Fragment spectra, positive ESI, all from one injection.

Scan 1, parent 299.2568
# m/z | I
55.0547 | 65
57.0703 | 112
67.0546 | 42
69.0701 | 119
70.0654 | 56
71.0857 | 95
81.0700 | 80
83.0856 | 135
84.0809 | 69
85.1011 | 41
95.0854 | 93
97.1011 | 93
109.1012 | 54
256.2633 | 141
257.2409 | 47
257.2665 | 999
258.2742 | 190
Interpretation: Ion formula C18H35O3+; adduct and structure open. Some main peaks are unassigned, so the spectrum may be mixed. It comes off at 345 s.

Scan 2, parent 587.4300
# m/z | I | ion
57.0707 | 94 | C4H9+
69.0708 | 135 | C5H9+
81.0700 | 183 | C6H9+
83.0863 | 157 | C6H11+
95.0855 | 197 | C7H11+
97.1011 | 173 | C7H13+
119.0869 | 94 | 
121.1020 | 57 | C9H13+
123.1183 | 110 | 
252.1589 | 58 | 
289.1796 | 104 | C18H25O3+
299.2622 | 110 | 
307.1908 | 58 | C18H27O4+
309.2033 | 345 | C16H30NaO4+
311.2238 | 115 | 
337.2346 | 326 | C18H34NaO4+
339.2502 | 435 | C18H36NaO4+
361.2394 | 95 | C22H33O4+
362.2424 | 99 | 
433.3371 | 134 | 
469.3515 | 205 | 
587.4287 | 999 | C34H60NaO6+ (precursor)
Interpretation: Best ion formula, uncertain: C34H60NaO6+. It comes off at 346 s.

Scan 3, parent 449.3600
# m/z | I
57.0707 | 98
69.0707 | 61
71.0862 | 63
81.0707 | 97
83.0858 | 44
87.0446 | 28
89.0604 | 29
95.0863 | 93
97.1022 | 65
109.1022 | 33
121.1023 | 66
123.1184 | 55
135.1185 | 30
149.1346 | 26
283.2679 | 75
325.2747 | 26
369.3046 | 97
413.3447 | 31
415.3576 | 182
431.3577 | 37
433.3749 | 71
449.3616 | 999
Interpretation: Small ions: 109.1022 C8H13+, 97.1022 C7H13+, 95.0863 C7H11+, 89.0604 C4H9O2+, 87.0446 C4H7O2+, 83.0858 C6H11+, 81.0707 C6H9+, 71.0862 C5H11+, 69.0707 C5H9+, 57.0707 C4H9+. Often a marker: 89.0604 (polyethylene glycol unit); isomers are possible. It comes off at 346 s.

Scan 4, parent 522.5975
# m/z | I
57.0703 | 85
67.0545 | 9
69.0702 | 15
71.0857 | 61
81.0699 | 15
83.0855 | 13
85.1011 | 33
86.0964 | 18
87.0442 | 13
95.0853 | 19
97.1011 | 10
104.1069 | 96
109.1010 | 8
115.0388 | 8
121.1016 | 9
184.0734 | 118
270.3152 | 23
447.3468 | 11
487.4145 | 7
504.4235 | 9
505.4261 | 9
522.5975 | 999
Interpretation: Small ions: 121.1016 C9H13+, 115.0388 C5H7O3+, 109.1010 C8H13+, 104.1069 C5H14NO+, 97.1011 C7H13+, 95.0853 C7H11+, 87.0442 C4H7O2+, 86.0964 C5H12N+, 85.1011 C6H13+, 83.0855 C6H11+, 81.0699 C6H9+, 71.0857 C5H11+, 69.0702 C5H9+, 67.0545 C5H7+, 57.0703 C4H9+. Often a marker: 104.1069 (choline); isomers are possible. It comes off at 347 s.

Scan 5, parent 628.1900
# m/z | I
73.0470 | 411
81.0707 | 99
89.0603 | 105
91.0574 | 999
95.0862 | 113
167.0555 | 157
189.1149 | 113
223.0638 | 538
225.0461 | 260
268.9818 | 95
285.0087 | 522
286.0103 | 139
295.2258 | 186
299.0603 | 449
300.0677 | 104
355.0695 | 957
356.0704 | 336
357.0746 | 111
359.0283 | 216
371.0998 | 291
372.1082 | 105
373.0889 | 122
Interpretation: Reads as siloxane background ion. It comes off at 348 s.

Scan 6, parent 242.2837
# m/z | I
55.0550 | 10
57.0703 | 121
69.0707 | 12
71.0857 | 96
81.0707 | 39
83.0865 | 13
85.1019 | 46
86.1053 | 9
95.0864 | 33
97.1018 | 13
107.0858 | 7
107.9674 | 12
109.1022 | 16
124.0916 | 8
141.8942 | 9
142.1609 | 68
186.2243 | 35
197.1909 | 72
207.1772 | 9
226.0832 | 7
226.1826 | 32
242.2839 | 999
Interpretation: Ion formula C16H36N+; adduct and structure open. It comes off at 348 s.

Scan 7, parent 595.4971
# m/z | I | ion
55.0546 | 281 | C4H7+
57.0703 | 274 | C4H9+
67.0545 | 557 | C5H7+
69.0701 | 554 | C5H9+
81.0699 | 999 | C6H9+
83.0855 | 506 | C6H11+
93.0698 | 307 | C7H9+
95.0854 | 990 | C7H11+
97.1011 | 673 | C7H13+
107.0855 | 329 | C8H11+
109.1012 | 539 | C8H13+
111.1168 | 264 | C8H15+
119.0856 | 247 | C9H11+
121.1012 | 677 | C9H13+
123.1167 | 337 | C9H15+
133.1012 | 259 | C10H13+
135.1170 | 235 | C10H15+
139.1118 | 483 | C9H15O+
203.1276 | 308 | C10H19O4+
279.2313 | 373 | C18H31O2+
391.3566 | 353 | C26H47O2+
559.4709 | 433 | C36H63O4+ (2 H2O lost)
Interpretation: C36H67O6+; most likely C36H66O6 as [M+H]+. No structure assigned. This scan alone may not settle the call. It comes off at 348 s.

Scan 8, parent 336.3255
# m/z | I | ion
55.0551 | 297 | C4H7+
57.0703 | 361 | C4H9+
67.0545 | 497 | C5H7+
69.0701 | 779 | C5H9+
71.0862 | 277 | C5H11+
81.0699 | 910 | C6H9+
83.0856 | 736 | C6H11+
95.0854 | 999 | C7H11+
97.1011 | 686 | C7H13+
107.0864 | 212 | C8H11+
109.1023 | 659 | 
111.1180 | 230 | 
121.1011 | 363 | C9H13+
123.1183 | 345 | 
135.1171 | 361 | C10H15+
137.1341 | 229 | 
147.1188 | 225 | 
296.2939 | 463 | C19H38NO+ (C3H4 lost)
301.2928 | 302 | 
319.2983 | 852 | C22H39O+ (NH3 lost)
320.3073 | 213 | 
336.3270 | 401 | C22H42NO+ (precursor)
Interpretation: A weak lead: FA 22:2 amide, C22H41NO, [M+H]+. It comes off at 348 s.

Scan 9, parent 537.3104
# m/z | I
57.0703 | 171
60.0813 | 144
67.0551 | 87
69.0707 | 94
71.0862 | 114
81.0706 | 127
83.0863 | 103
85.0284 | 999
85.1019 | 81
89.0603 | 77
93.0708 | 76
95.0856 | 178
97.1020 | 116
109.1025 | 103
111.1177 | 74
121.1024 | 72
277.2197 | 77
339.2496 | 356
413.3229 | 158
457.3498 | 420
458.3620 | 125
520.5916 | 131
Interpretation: Small ions: 111.1177 C8H15+, 97.1020 C7H13+, 95.0856 C7H11+, 93.0708 C7H9+, 89.0603 C4H9O2+, 85.1019 C6H13+, 85.0284 C4H5O2+, 83.0863 C6H11+, 81.0706 C6H9+, 71.0862 C5H11+, 69.0707 C5H9+, 67.0551 C5H7+, 60.0813 C3H10N+, 57.0703 C4H9+. Often a marker: 85.0284 (the acylcarnitine marker); isomers are possible. It comes off at 350 s.

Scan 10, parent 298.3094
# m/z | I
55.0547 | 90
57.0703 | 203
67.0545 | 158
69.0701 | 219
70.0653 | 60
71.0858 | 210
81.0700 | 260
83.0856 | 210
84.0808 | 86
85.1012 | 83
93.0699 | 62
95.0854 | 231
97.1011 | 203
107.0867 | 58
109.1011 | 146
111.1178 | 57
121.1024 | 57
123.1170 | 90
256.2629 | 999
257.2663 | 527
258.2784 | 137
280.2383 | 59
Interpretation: Precursor loses C3H6 to 256.2629. Small ions: 111.1178 C8H15+, 97.1011 C7H13+, 95.0854 C7H11+, 93.0699 C7H9+, 85.1012 C6H13+, 84.0808 C5H10N+, 83.0856 C6H11+, 81.0700 C6H9+, 71.0858 C5H11+, 70.0653 C4H8N+, 69.0701 C5H9+, 67.0545 C5H7+, 57.0703 C4H9+, 55.0547 C4H7+. It comes off at 350 s.

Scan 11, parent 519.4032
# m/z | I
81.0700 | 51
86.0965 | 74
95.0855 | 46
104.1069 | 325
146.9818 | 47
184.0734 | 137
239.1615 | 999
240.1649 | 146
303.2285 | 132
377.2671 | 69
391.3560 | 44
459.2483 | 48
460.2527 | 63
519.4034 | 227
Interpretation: Small ions: 104.1069 C5H14NO+, 86.0965 C5H12N+, 81.0700 C6H9+. Often a marker: 104.1069 (choline); isomers are possible. It comes off at 350 s.

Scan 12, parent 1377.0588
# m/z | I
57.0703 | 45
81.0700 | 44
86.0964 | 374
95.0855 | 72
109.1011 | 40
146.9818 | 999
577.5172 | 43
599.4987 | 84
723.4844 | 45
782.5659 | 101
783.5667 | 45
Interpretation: Small ions: 95.0855 C7H11+, 86.0964 C5H12N+. It comes off at 350 s.

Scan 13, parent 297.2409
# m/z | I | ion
55.0547 | 106 | C4H7+
57.0703 | 116 | C4H9+
67.0545 | 210 | C5H7+
69.0701 | 176 | C5H9+
71.0857 | 85 | C5H11+
79.0542 | 53 | C6H7+
81.0699 | 311 | C6H9+
83.0856 | 167 | C6H11+
84.0808 | 61 | 
93.0699 | 84 | C7H9+
95.0854 | 277 | C7H11+
97.1011 | 187 | C7H13+
107.0855 | 79 | C8H11+
109.1011 | 185 | C8H13+
121.1013 | 89 | C9H13+
123.1167 | 92 | C9H15+
125.0976 | 94 | 
135.1168 | 101 | C10H15+
256.2629 | 999 | 
257.2664 | 208 | 
261.2203 | 66 | C18H29O+ (2 H2O lost)
279.2307 | 199 | C18H31O2+ (H2O lost)
Interpretation: Ion formula C18H33O3+; adduct and structure open. It comes off at 350 s.

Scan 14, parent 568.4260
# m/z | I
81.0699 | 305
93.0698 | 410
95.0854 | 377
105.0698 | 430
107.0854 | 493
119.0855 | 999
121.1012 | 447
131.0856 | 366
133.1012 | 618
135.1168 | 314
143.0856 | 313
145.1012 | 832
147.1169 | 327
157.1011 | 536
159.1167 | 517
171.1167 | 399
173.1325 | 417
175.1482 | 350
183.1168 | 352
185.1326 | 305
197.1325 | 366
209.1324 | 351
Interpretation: Small ions: 173.1325 C13H17+, 171.1167 C13H15+, 159.1167 C12H15+, 157.1011 C12H13+, 147.1169 C11H15+, 145.1012 C11H13+, 143.0856 C11H11+, 135.1168 C10H15+, 133.1012 C10H13+, 131.0856 C10H11+, 121.1012 C9H13+, 119.0855 C9H11+, 107.0854 C8H11+, 105.0698 C8H9+, 95.0854 C7H11+, 93.0698 C7H9+, 81.0699 C6H9+. It comes off at 351 s.

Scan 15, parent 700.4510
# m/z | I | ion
57.0702 | 55 | C4H9+
67.0545 | 97 | C5H7+
71.0731 | 45 | 
71.0857 | 54 | C5H11+
86.0964 | 782 | C5H12N+
87.0995 | 41 | 
95.0854 | 52 | C7H11+
109.1011 | 165 | C8H13+
146.9817 | 775 | C2H5NaO4P+
184.0733 | 62 | 
495.4032 | 50 | 
517.3863 | 999 | 
518.3898 | 383 | 
519.3936 | 57 | 
641.3781 | 517 | C32H59NaO9P+ (C3H9N lost)
642.3808 | 207 | 
700.4514 | 131 | C35H68NNaO9P+ (precursor)
Interpretation: Likely the lipid PC 27:1;O (C35H68NO9P, [M+Na]+). It comes off at 351 s.

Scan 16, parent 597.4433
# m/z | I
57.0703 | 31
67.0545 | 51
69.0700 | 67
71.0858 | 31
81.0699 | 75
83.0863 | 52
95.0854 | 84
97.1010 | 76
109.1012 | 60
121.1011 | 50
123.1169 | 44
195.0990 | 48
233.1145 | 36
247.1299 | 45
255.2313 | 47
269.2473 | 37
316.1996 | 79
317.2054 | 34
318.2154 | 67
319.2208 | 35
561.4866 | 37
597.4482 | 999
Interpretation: Small ions: 123.1169 C9H15+, 121.1011 C9H13+, 109.1012 C8H13+, 97.1010 C7H13+, 95.0854 C7H11+, 83.0863 C6H11+, 81.0699 C6H9+, 71.0858 C5H11+, 69.0700 C5H9+, 67.0545 C5H7+, 57.0703 C4H9+. It comes off at 352 s.

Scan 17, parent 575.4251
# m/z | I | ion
55.0547 | 33 | C4H7+
57.0703 | 39 | C4H9+
67.0545 | 72 | C5H7+
69.0701 | 64 | C5H9+
81.0699 | 114 | C6H9+
83.0855 | 68 | C6H11+
93.0698 | 57 | C7H9+
95.0854 | 98 | C7H11+
97.1012 | 90 | C7H13+
107.0856 | 37 | C8H11+
109.1011 | 62 | C8H13+
119.0855 | 26 | C9H11+
121.1011 | 53 | C9H13+
123.1168 | 28 | C9H15+
125.0962 | 44 | C8H13O+
139.1120 | 40 | C9H15O+
203.1275 | 28 | C10H19O4+
279.2314 | 34 | C18H31O2+
295.1871 | 36 | C15H28NaO4+
391.3567 | 29 | 
559.4725 | 32 | 
575.4268 | 999 | C33H60NaO6+ (precursor)
Interpretation: Best ion formula, uncertain: C33H60NaO6+. It comes off at 352 s.

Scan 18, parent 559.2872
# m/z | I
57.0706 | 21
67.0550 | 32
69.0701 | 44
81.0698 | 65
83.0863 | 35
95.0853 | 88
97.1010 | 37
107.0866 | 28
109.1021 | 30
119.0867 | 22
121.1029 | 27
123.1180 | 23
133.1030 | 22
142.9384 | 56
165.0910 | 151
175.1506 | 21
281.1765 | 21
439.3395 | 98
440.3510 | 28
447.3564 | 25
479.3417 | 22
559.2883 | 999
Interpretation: Small ions: 109.1021 C8H13+, 97.1010 C7H13+, 95.0853 C7H11+, 83.0863 C6H11+, 81.0698 C6H9+, 69.0701 C5H9+, 67.0550 C5H7+, 57.0706 C4H9+. It comes off at 352 s.

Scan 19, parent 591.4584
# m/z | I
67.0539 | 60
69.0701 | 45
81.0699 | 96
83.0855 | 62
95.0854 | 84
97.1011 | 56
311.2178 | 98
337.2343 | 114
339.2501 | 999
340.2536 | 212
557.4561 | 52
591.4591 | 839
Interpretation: Best ion formula, uncertain: C36H63O6+. This scan alone may not settle the call. It comes off at 352 s.

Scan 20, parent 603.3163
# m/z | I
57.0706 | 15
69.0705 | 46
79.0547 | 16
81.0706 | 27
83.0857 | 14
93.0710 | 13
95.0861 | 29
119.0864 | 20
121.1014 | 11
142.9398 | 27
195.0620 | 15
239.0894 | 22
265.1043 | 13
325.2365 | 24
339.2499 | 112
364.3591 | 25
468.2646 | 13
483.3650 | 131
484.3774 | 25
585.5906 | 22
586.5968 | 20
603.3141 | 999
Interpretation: Small ions: 121.1014 C9H13+, 119.0864 C9H11+, 95.0861 C7H11+, 83.0857 C6H11+, 81.0706 C6H9+, 79.0547 C6H7+, 69.0705 C5H9+, 57.0706 C4H9+. It comes off at 352 s.

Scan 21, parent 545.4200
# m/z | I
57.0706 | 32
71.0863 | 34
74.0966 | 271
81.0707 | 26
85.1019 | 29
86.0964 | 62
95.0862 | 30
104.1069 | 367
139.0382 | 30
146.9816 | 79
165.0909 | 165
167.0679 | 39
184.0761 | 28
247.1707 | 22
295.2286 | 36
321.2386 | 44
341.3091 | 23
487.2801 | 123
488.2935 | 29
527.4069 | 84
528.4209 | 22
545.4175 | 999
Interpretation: Precursor loses H2O to 527.4069. Small ions: 104.1069 C5H14NO+, 95.0862 C7H11+, 86.0964 C5H12N+, 85.1019 C6H13+, 81.0707 C6H9+, 74.0966 C4H12N+, 71.0863 C5H11+, 57.0706 C4H9+. Often a marker: 104.1069 (choline); isomers are possible. It comes off at 352 s.

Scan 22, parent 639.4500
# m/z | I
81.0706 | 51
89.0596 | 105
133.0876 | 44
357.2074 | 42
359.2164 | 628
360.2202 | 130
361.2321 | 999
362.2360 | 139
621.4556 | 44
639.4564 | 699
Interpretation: Small ions: 89.0596 C4H9O2+, 81.0706 C6H9+. It comes off at 353 s.

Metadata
Organism: Homo sapiens
Mass spectrometer: Q Exactive
Preparation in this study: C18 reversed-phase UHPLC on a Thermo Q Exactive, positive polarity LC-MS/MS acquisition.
Method: C18 RP-UHPLC, positive mode, Q Exactive
Material: blood plasma
Data set: ONR HumanStudy
Accession: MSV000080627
